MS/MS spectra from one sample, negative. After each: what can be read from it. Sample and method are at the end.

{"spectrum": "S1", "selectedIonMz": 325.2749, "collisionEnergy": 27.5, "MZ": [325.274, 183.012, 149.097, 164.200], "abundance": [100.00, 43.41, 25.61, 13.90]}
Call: Ion formula C20H37O3-; adduct and structure open.

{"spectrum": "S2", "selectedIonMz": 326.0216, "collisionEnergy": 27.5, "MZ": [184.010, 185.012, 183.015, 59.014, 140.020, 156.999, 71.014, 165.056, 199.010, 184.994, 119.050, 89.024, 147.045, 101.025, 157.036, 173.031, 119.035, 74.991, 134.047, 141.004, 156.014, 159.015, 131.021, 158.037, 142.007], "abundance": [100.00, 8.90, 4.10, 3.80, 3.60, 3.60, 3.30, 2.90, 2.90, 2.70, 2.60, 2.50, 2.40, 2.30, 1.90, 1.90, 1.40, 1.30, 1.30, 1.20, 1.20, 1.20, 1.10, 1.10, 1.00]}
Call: Tentative formulas, best first: C13H7F3N3O2S- (83% of fragment height). The first would be C13H8F3N3O2S as [M-H]-.

{"spectrum": "S3", "selectedIonMz": 326.0885, "collisionEnergy": 27.5, "MZ": [69.072, 121.030, 289.072, 290.075, 146.033, 109.030, 266.076, 59.014, 125.024, 205.050, 137.025, 206.055, 164.043, 119.051, 71.014, 120.054, 145.030, 69.076, 84.009, 135.046, 89.025, 162.065, 163.040, 246.086, 123.045, 161.061, 179.035, 147.045, 190.062, 110.033, 83.013], "abundance": [100.00, 96.68, 70.70, 56.49, 41.41, 41.09, 36.60, 27.00, 25.90, 25.29, 25.20, 22.09, 20.30, 19.60, 19.30, 19.30, 18.51, 17.50, 16.80, 16.20, 16.00, 15.20, 14.79, 14.79, 14.10, 12.70, 12.60, 12.40, 11.60, 11.00, 10.30], "ann": ["C5H9-", "C7H5O2-", "", "", "", "C6H5O2-", "", "C2H3O2-", "C6H5O3-", "C11H9O4-", "C7H5O3-", "", "", "C8H7O-", "C3H3O2-", "", "C9H5O2-", "", "C3H2NO2-", "C8H7O2-", "C3H5O3-", "", "C9H7O3-", "", "C7H7O2-", "C10H9O2-", "C9H7O4-", "C9H7O2-", "", "", "C4H3O2-"]}
Call: Tentative composition C14H16NO8-. (p = 0.60).

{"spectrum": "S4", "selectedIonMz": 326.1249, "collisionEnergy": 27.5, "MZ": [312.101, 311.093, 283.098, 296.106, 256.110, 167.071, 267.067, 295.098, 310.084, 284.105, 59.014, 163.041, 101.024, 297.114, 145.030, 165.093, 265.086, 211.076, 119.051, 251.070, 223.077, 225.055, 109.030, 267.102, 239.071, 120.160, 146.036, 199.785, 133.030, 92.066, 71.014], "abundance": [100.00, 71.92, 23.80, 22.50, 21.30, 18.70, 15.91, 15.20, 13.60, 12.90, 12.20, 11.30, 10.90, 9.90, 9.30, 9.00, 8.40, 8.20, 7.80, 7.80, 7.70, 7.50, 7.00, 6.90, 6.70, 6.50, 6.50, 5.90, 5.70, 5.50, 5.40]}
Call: Fragments with one fitting formula: 165.093 C10H13O2-, 109.030 C6H5O2-, 101.024 C4H5O3-, 71.014 C3H3O2-, 59.014 C2H3O2-.

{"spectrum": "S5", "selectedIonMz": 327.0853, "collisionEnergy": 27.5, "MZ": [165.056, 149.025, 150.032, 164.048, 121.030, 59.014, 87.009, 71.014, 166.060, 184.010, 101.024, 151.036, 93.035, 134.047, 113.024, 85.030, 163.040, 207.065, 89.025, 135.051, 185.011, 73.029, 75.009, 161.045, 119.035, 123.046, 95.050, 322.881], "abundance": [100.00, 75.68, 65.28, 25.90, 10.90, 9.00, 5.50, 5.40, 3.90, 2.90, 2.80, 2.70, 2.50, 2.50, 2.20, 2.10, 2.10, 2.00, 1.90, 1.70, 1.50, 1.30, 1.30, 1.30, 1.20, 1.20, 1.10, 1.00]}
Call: Tentative formulas, best first: C11H20O9P- (84% of fragment height). Assuming C11H20O9P-: fragment formulas: 165.056 C9H9O3-, 149.025 C8H5O3-, 121.030 C7H5O2-, 87.009 C3H3O3-, 71.014 C3H3O2-, 59.014 C2H3O2-.

{"spectrum": "S6", "selectedIonMz": 327.2178, "collisionEnergy": 27.5, "MZ": [327.218, 209.118, 155.108, 171.103, 197.118, 309.207, 185.118, 129.092, 291.197, 141.092, 227.128, 83.050, 115.077, 210.122, 127.113, 201.113, 73.029, 163.113, 137.097, 125.098, 257.140, 310.210, 97.066, 71.014, 71.050, 99.082, 247.206, 84.022, 112.053, 113.097, 165.128, 189.056, 98.038, 111.009, 127.076, 183.140], "abundance": [100.00, 52.10, 37.11, 32.50, 30.81, 30.30, 30.10, 15.20, 11.70, 8.90, 8.10, 5.40, 3.80, 3.70, 3.50, 3.50, 3.30, 3.10, 3.00, 2.60, 2.60, 2.50, 2.40, 2.30, 2.30, 2.30, 2.10, 1.90, 1.90, 1.90, 1.80, 1.80, 1.70, 1.70, 1.60, 1.60], "ann": ["C18H31O5- (precursor)", "C12H17O3-", "C9H15O2-", "C9H15O3-", "C11H17O3-", "C18H29O4- (loss of H2O)", "C10H17O3-", "C7H13O2-", "C18H27O3- (loss of 2 H2O)", "C8H13O2-", "", "C5H7O-", "C6H11O2-", "", "C8H15O-", "C10H17O4-", "C3H5O2-", "C11H15O-", "C9H13O-", "C8H13O-", "C13H21O5- (loss of C5H10)", "", "C6H9O-", "C3H3O2-", "C4H7O-", "C6H11O-", "C17H27O- (loss of CH4O4)", "", "", "", "", "", "", "", "", ""]}
Call: Tentatively the lipid FA 18:2;O3 (C18H32O5, [M-H]-). (p = 0.76).

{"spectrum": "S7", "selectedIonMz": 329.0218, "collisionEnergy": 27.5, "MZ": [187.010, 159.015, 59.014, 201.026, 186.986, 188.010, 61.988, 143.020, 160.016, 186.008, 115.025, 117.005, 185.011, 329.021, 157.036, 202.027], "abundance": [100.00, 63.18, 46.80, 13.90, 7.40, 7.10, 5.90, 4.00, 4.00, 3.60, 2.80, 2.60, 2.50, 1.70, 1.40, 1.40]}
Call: Tentative formulas, best first: C13H8F3N2O3S- (100% of fragment height). The first would be C13H9F3N2O3S as [M-H]-. Fragments with one fitting formula: 59.014 C2H3O2-.

{"spectrum": "S8", "selectedIonMz": 329.1760, "collisionEnergy": 27.5, "MZ": [329.176, 121.030, 314.153, 122.038, 109.030, 154.027, 149.061, 137.025, 124.017, 123.046, 93.035, 315.154, 136.053, 177.092, 123.009, 163.076, 168.043, 285.148, 135.045, 136.016, 189.093, 240.078, 108.022, 299.131, 228.882, 148.053], "abundance": [100.00, 87.30, 73.58, 60.99, 25.61, 15.60, 14.20, 12.40, 8.80, 8.00, 7.10, 5.50, 4.30, 3.70, 2.70, 2.60, 2.60, 2.30, 2.10, 2.10, 2.00, 1.80, 1.40, 1.40, 1.20, 1.10], "ann": ["C20H25O4- (precursor)", "C7H5O2-", "C19H22O4-•", "C7H6O2-•", "C6H5O2-", "C7H6O4-•", "C9H9O2-", "C7H5O3-", "C6H4O3-•", "C7H7O2-", "C6H5O-", "", "", "C11H13O2-", "", "", "", "", "", "", "", "", "", "", "", ""]}
Call: Tentatively dihydroguaiaretic acid, COc1cc(CC(C)C(C)Cc2ccc(O)c(OC)c2)ccc1O or a related isomer (C20H26O4, [M-H]-). Class: Dibenzylbutane lignans. (p = 0.53).
Possible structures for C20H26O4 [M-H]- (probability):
- dihydroguaiaretic acid, COc1cc(CC(C)C(C)Cc2ccc(O)c(OC)c2)ccc1O: 41%
- COc1ccc(CC(C)C(C)Cc2ccc(O)c(O)c2)cc1OC: 10%
- COc1ccc(CC(C)C(C)Cc2ccc(O)c(OC)c2)cc1O: 3%
- dimethylnordihydroguarierate acid, COc1ccc(CC(C)C(C)Cc2ccc(OC)c(O)c2)cc1O: 3%
- none of these: 43%

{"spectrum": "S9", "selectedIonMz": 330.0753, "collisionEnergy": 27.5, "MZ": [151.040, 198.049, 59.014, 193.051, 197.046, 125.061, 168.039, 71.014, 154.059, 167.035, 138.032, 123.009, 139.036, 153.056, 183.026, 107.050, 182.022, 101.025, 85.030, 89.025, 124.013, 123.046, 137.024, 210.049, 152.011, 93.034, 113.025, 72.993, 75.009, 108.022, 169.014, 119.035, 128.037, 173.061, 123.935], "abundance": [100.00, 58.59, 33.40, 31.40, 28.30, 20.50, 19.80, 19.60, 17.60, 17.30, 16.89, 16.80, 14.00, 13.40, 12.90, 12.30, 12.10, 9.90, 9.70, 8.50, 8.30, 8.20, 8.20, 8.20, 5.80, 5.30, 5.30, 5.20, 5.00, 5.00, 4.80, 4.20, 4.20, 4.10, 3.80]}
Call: Fragments with one fitting formula: 153.056 C8H9O3-, 125.061 C7H9O2-, 123.046 C7H7O2-, 113.025 C5H5O3-, 107.050 C7H7O-, 101.025 C4H5O3-, 93.034 C6H5O-, 89.025 C3H5O3-, 85.030 C4H5O2-, 72.993 C2HO3-, 71.014 C3H3O2-, 59.014 C2H3O2-.

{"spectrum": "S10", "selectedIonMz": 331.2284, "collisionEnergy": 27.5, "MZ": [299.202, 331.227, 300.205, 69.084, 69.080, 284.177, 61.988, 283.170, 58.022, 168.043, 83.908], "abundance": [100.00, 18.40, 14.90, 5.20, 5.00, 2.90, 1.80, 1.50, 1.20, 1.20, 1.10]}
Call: Tentative formulas, best first: C21H31O3- (43% of fragment height). The first would be C21H32O3 as [M-H]-. Precursor loses CH4O to 299.202.

{"spectrum": "S11", "selectedIonMz": 331.2644, "collisionEnergy": 27.5, "MZ": [331.264, 55.019, 68.998, 136.053, 95.050, 149.061, 275.239, 191.108, 240.064, 54.051], "abundance": [100.00, 5.40, 5.30, 2.90, 2.40, 2.20, 1.90, 0.70, 0.70, 0.60], "ann": ["C22H35O2- (precursor)", "C3H3O-", "C3HO2-", "C8H8O2-•", "C6H7O-", "C9H9O2-", "C19H31O- (loss of C3H4O)", "C12H15O2-", "", ""]}
Call: Tentatively 2-Methyl-5-(8-pentadecenyl)-1,3-benzenediol, CCCCCCC=CCCCCCCCc1cc(O)c(C)c(O)c1 or a related isomer (C22H36O2, [M-H]-). Class: Phenols. (p = 0.56).
Possible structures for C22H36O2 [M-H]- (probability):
- 2-Methyl-5-(8-pentadecenyl)-1,3-benzenediol, CCCCCCC=CCCCCCCCc1cc(O)c(C)c(O)c1: 56%
- none of these: 44%

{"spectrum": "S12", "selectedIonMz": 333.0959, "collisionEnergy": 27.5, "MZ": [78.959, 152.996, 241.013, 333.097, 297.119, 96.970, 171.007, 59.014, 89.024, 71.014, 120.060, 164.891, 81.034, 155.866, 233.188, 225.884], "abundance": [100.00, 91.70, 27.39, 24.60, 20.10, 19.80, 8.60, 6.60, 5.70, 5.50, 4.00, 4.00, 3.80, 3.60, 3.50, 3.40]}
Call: Tentative formulas, best first: C10H22O10P- (56% of fragment height). Assuming C10H22O10P-: peaks explained: 171.007 C3H8O6P-, 152.996 C3H6O5P-, 96.970 H2O4P-, 89.024 C3H5O3-, 78.959 O3P-, 71.014 C3H3O2-, 59.014 C2H3O2-.

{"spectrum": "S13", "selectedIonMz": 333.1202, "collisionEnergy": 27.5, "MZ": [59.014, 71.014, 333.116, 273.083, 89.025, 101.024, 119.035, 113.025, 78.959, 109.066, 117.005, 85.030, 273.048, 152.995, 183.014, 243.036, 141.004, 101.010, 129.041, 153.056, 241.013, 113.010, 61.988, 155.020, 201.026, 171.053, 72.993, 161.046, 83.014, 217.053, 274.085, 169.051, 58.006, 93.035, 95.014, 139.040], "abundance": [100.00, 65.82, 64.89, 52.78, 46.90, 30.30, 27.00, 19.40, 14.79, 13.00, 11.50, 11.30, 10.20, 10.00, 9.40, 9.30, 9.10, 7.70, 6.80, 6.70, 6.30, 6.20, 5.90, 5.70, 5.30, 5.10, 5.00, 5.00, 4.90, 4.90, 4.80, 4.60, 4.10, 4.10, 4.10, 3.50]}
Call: Fragments with one fitting formula: 153.056 C8H9O3-, 119.035 C4H7O4-, 113.025 C5H5O3-, 109.066 C7H9O-, 101.024 C4H5O3-, 89.025 C3H5O3-, 85.030 C4H5O2-, 71.014 C3H3O2-, 59.014 C2H3O2-.

{"spectrum": "S14", "selectedIonMz": 333.1379, "collisionEnergy": 27.5, "MZ": [333.138, 253.181, 96.960, 254.185, 261.188, 79.958, 281.313, 61.989, 102.922], "abundance": [100.00, 75.68, 22.09, 3.60, 2.00, 1.60, 1.60, 1.40, 1.40], "ann": ["C15H25O6S- (precursor)", "C15H25O3- (loss of SO3)", "HO4S-", "", "", "", "", "", ""]}
Call: C15H25O6S-; most likely C15H26O6S as [M-H]-. No structure assigned. (p = 0.83).

{"spectrum": "S15", "selectedIonMz": 334.1511, "collisionEnergy": 27.5, "MZ": [129.092, 59.014, 124.155, 268.921], "abundance": [100.00, 71.63, 52.64, 45.85], "ann": ["C7H13O2-", "C2H3O2-", "", ""]}
Call: Tentative composition C14H24NO8-. (p = 0.51).

{"spectrum": "S16", "selectedIonMz": 335.0541, "collisionEnergy": 27.5, "MZ": [137.025, 59.014, 89.025, 71.014, 93.035, 101.025, 119.035, 113.025, 85.030, 155.071, 95.014, 72.993, 173.083, 58.006, 83.014, 125.024, 179.056, 161.046, 143.035, 111.082, 138.028, 183.030, 87.009, 155.035, 73.030, 131.035, 60.017, 139.040, 149.045, 171.909, 192.959, 266.320, 57.035, 171.929, 177.019, 211.076], "abundance": [100.00, 95.51, 55.18, 52.98, 52.88, 35.11, 28.20, 18.01, 9.90, 7.80, 4.40, 4.30, 3.90, 3.60, 3.30, 3.30, 3.10, 2.90, 2.50, 2.40, 2.40, 2.40, 2.30, 2.20, 2.10, 2.10, 1.60, 1.60, 1.60, 1.60, 1.60, 1.60, 1.50, 1.50, 1.40, 1.40], "ann": ["C7H5O3-", "C2H3O2-", "C3H5O3-", "C3H3O2-", "C6H5O-", "C4H5O3-", "C4H7O4-", "C5H5O3-", "C4H5O2-", "C8H11O3-", "C5H3O2-", "C2HO3-", "", "", "", "", "", "", "", "", "", "", "", "", "", "", "", "", "", "", "", "", "", "", "", ""]}
Call: Tentative composition C13H16ClO8-. (p = 0.79).

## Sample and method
Organism listed for the study: Schisandra chinensis
Acquired on: Q Exactive
Project: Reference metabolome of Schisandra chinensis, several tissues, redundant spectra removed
